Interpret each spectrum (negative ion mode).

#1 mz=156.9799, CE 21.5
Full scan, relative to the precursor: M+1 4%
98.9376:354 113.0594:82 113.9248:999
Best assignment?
Reads as inorganic or metal-containing ion. RT 1087 s.

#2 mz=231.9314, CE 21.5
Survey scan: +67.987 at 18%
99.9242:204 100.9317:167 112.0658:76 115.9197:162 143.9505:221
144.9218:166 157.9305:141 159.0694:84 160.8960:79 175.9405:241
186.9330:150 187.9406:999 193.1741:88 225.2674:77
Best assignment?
Reads as inorganic or metal-containing ion. RT 1088 s.

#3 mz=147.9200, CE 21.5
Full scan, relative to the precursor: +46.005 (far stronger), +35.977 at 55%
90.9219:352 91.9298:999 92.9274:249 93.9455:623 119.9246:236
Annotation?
Reads as inorganic or metal-containing ion. RT 1088 s.

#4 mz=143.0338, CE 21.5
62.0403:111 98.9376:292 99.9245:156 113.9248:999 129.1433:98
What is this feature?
Reads as inorganic or metal-containing ion. The spectrum may be mixed. RT 1088 s.

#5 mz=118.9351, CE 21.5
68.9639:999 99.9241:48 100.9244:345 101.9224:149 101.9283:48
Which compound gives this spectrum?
Reads as inorganic or metal-containing ion. The spectrum may be mixed. RT 1088 s.

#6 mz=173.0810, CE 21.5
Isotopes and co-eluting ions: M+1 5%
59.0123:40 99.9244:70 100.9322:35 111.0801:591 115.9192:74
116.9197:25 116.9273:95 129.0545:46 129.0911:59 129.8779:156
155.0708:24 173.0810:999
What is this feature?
Reads as inorganic or metal-containing ion. This scan alone may not settle the call. RT 1089 s.

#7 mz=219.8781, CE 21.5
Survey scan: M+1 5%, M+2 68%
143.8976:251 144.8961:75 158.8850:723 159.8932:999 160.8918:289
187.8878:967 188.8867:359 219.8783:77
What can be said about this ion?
Reads as inorganic or metal-containing ion. RT 1089 s.

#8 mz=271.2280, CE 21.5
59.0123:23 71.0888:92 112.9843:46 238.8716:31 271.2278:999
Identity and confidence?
The ion is C16H31O3-. This scan alone may not settle the call. RT 1089 s.

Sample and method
Species: Solanum lycopersicum
Instrument: Thermo Q Exactive Plus Orbitrap
Strain: Moneymaker
Treatment: hypoxia (48 h waterlogging)
Material: roots
Method: C30 reversed phase, negative mode
Extract: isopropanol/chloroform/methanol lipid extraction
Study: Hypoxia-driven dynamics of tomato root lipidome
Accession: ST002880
